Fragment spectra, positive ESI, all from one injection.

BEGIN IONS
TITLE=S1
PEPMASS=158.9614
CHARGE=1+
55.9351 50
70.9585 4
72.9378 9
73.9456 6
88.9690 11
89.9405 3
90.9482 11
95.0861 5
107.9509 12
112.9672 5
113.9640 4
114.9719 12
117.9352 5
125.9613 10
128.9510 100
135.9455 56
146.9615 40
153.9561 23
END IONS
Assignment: Likely inorganic or metal-containing ion. Eluted at 3.5 min.

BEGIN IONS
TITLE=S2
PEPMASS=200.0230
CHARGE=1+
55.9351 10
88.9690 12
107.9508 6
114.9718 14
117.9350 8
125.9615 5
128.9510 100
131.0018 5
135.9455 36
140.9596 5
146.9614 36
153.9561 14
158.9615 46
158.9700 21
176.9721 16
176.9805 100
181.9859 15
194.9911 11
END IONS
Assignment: Likely inorganic or metal-containing ion. Eluted at 3.5 min.

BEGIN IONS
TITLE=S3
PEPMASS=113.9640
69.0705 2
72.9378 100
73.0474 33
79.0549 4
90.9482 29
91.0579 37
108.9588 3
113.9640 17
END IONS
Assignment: Likely iron adduct ion: FeC2H4NO+. Eluted at 3.5 min.

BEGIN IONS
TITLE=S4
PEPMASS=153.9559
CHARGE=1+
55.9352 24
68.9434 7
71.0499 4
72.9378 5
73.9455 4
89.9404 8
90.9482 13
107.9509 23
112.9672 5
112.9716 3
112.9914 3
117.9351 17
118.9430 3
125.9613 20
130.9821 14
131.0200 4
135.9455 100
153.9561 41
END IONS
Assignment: Likely inorganic or metal-containing ion. Eluted at 3.5 min.

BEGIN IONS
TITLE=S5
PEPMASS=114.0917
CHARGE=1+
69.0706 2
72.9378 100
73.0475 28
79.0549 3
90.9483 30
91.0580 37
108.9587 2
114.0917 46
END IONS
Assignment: Composition C6H12NO+; not identified further. A better scan would help confirm this. Some main peaks are unassigned, so the spectrum may be mixed. Eluted at 3.5 min.

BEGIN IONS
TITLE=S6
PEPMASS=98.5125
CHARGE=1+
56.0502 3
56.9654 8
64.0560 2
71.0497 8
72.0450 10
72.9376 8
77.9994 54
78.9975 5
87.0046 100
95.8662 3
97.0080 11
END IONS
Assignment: No annotation. Eluted at 3.5 min.

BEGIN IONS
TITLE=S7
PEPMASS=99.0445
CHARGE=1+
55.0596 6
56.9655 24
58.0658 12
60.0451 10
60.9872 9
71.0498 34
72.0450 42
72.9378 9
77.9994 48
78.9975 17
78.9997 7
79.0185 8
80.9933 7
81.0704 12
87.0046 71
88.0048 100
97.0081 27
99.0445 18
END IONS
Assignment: Losses from the precursor: CO to 71.0498. By mass alone: 71.0498 C4H7O+. Eluted at 3.5 min.

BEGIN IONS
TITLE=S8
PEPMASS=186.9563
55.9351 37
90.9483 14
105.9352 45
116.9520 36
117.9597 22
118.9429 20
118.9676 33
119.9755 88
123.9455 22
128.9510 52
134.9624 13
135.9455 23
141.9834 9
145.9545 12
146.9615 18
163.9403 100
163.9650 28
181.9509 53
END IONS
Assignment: Likely inorganic or metal-containing ion. Eluted at 3.5 min.

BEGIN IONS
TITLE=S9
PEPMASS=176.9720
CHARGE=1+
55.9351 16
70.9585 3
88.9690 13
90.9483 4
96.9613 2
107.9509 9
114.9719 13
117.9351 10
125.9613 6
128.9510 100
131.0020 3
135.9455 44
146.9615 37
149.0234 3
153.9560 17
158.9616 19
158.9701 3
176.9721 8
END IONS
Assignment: Likely inorganic or metal-containing ion. Eluted at 3.5 min.

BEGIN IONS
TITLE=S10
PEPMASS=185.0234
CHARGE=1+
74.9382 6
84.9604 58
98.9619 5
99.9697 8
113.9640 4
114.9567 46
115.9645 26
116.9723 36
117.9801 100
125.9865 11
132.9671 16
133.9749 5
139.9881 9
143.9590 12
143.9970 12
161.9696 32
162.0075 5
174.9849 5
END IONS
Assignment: Likely inorganic or metal-containing ion. Eluted at 3.5 min.

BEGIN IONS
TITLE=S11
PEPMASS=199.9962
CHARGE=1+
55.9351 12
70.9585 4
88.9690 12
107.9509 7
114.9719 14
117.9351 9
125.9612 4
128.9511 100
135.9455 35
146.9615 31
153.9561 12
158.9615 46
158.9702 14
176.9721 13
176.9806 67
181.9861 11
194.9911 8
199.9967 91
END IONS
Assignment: Likely inorganic or metal-containing ion. Eluted at 3.5 min.

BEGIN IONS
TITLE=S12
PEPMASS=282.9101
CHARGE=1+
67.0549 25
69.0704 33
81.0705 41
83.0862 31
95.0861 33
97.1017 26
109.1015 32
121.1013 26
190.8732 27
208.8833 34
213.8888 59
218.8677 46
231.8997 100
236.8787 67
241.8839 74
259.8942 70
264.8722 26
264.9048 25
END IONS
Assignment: Likely inorganic or metal-containing ion. Eluted at 3.6 min.

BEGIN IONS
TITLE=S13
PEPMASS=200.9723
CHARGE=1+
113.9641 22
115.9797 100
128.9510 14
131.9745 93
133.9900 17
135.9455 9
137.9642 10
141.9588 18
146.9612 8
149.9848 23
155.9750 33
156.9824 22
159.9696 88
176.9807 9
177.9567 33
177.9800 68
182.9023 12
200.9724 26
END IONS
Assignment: Likely inorganic or metal-containing ion. Eluted at 3.6 min.

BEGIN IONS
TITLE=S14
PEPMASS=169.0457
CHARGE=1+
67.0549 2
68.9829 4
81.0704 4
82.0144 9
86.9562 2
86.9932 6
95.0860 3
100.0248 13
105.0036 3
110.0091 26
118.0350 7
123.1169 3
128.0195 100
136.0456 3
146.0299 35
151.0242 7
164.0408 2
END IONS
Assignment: Likely magnesium adduct ion: MgC5H9N2O3+. Eluted at 3.6 min.

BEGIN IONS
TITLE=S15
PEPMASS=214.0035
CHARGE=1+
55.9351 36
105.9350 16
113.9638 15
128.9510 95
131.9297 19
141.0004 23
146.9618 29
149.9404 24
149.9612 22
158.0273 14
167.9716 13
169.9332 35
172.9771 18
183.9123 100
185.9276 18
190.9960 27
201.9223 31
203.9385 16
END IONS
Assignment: Likely inorganic or metal-containing ion. Eluted at 3.6 min.

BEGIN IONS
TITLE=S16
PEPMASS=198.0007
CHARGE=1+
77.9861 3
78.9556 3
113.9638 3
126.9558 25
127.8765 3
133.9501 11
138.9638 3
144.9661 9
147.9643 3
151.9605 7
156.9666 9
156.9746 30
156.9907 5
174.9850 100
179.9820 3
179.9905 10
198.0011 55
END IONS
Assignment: Likely inorganic or metal-containing ion. Eluted at 3.6 min.

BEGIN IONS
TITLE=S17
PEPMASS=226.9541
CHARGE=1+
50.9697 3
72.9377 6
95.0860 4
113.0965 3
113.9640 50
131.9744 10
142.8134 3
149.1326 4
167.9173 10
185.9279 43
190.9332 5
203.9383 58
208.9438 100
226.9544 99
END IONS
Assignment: Likely inorganic or metal-containing ion. Eluted at 3.6 min.

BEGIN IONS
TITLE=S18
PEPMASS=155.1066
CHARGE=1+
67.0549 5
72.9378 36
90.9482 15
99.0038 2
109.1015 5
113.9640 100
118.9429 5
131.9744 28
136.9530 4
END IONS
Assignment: Likely formula C9H14O2 ([M+H]+, ion C9H15O2+). Some main peaks are unassigned, so the spectrum may be mixed. Eluted at 3.6 min.

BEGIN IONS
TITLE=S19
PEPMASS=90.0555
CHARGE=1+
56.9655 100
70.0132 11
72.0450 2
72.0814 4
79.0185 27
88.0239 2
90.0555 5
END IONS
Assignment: Ion formula probably C3H8NO2+. Some main peaks are unassigned, so the spectrum may be mixed. Eluted at 3.6 min.

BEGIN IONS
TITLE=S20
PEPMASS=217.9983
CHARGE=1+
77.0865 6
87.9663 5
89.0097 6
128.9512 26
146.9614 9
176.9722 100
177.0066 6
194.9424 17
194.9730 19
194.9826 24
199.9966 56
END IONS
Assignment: Likely inorganic or metal-containing ion. Eluted at 3.6 min.

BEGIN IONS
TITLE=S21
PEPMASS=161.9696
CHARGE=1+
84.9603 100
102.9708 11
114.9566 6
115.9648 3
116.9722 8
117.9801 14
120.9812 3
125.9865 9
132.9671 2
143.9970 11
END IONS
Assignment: Likely inorganic or metal-containing ion. Eluted at 3.6 min.

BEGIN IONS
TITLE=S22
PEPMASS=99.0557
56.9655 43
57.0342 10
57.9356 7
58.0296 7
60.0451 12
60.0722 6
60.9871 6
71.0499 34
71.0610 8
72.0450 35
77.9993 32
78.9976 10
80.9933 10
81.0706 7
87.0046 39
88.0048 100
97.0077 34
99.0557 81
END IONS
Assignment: Ion formula probably C4H7N2O+. Another ion of the same compound would help confirm this. Eluted at 3.6 min.

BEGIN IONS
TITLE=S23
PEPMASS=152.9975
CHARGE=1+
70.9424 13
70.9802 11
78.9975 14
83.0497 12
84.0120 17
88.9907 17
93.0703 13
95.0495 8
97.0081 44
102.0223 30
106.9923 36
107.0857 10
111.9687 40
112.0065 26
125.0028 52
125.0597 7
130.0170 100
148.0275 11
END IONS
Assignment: Likely aluminium adduct ion: AlC3H5NO3Na+. Eluted at 3.6 min.

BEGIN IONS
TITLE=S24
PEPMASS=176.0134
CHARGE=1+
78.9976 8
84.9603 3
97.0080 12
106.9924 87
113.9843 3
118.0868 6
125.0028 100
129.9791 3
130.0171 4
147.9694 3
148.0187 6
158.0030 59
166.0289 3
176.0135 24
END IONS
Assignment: Losses from the precursor: H2O to 158.0030. Eluted at 3.6 min.

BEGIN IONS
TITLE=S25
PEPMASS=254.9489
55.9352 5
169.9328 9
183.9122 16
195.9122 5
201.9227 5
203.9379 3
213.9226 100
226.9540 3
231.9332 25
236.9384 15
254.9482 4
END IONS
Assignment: Likely inorganic or metal-containing ion. Eluted at 3.6 min.

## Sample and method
MS platform: Q Exactive
Method: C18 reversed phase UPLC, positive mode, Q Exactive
Run type: blank
Study: Massive Cotton pos gutcontent faeces
